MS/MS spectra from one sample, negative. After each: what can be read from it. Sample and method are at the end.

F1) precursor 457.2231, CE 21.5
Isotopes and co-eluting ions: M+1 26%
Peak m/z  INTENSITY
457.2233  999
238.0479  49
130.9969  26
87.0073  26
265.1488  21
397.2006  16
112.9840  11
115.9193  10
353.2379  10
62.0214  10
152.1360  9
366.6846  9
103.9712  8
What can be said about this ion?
Ion formula probably C26H33O7-. Elutes at 1.2 min.

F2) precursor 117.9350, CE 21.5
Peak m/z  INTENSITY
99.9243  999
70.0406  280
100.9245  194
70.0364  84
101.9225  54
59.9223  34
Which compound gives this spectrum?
Losses from the precursor: H2O to 99.9243. The spectrum may be mixed. Elutes at 1.2 min.

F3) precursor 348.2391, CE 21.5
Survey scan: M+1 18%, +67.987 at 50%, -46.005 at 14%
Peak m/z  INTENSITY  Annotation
302.2337  999  C16H32NO4- (loss of CH2O2)
302.2689  47
284.2238  30
246.0150  25
335.8620  25
112.0024  23
199.1696  21
333.2372  21
345.2694  20
268.0293  20
Annotation?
Ion formula C17H34NO6-; adduct and structure open. This scan alone may not settle the call. Elutes at 1.4 min.

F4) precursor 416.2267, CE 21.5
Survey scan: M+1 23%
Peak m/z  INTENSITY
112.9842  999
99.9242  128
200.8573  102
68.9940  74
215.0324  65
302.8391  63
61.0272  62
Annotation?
Ion formula C18H33F3NO6-; adduct and structure open. This ion alone may not settle the call. Elutes at 1.4 min.

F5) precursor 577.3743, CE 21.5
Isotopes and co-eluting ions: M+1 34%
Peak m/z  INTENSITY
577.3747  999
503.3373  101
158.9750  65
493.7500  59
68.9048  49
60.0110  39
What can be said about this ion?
Ion formula probably C33H53O8-. Elutes at 5.4 min.

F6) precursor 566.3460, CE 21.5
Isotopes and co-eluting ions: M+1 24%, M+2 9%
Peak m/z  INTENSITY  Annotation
479.3138  999  C24H48O7P- (loss of C3H5NO2)
152.9951  454  C3H6O5P-
566.3438  453  C27H53NO9P- precursor
466.2259  91
209.7673  79
186.8336  74
293.9678  70
280.3398  63
What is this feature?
Likely the lipid LPS 21:0 (C27H54NO9P, [M-H]-). Elutes at 6.6 min.

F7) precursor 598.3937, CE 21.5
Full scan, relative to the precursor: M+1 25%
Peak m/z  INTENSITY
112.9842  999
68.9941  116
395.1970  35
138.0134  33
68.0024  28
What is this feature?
Ion formula probably C30H57NNaO9-. This ion alone may not settle the call. Elutes at 7.7 min.

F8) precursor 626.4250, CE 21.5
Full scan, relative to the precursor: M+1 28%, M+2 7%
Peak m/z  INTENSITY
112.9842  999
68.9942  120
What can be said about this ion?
Ion formula probably C32H61NNaO9-. This ion alone may not settle the call. Elutes at 9.6 min.

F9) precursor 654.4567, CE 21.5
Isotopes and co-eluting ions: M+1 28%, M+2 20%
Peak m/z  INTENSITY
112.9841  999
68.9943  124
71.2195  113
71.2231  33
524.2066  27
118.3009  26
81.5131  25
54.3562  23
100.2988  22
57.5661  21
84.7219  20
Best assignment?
Ion formula probably C34H65NNaO9-. This ion alone may not settle the call. Elutes at 11.3 min.

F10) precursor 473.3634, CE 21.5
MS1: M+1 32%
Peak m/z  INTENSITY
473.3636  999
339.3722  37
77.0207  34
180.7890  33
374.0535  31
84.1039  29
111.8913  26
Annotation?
Ion formula probably C30H49O4-. Elutes at 13.7 min.

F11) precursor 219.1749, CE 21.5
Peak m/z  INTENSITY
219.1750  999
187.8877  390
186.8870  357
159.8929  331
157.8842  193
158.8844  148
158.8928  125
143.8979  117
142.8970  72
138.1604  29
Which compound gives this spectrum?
Likely inorganic or metal-containing ion. The spectrum may be mixed. Elutes at 16.7 min.

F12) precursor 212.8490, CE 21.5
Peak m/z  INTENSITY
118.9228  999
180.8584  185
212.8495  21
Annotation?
Likely inorganic or metal-containing ion. The spectrum may be mixed. Elutes at 17.8 min.

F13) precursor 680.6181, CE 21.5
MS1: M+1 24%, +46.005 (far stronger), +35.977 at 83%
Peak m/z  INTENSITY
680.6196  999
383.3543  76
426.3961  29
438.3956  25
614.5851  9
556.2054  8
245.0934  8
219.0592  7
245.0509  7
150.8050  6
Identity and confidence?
Ion formula C42H82NO5-; adduct and structure open. Elutes at 20.7 min.

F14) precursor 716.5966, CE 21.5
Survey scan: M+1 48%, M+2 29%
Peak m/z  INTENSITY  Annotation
680.6179  999  C42H82NO5- (loss of HCl)
716.5968  275  C42H83ClNO5- precursor
107.0562  108
373.8027  102
Identity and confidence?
Likely the lipid Cer 42:1;O4 (C42H83NO5, [M+Cl]-). This ion alone may not settle the call. Elutes at 20.7 min.

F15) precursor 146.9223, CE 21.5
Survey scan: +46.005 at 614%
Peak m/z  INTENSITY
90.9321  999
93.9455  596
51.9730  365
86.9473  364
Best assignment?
Likely inorganic or metal-containing ion. Elutes at 23.1 min.

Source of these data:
Source: Solanum lycopersicum
Mass spectrometer: Thermo Q Exactive Plus Orbitrap
Treatment: control (no waterlogging)
Extract: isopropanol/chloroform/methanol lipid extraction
Method: C30 reversed phase, negative mode
Strain: Moneymaker
Material: roots
Sample: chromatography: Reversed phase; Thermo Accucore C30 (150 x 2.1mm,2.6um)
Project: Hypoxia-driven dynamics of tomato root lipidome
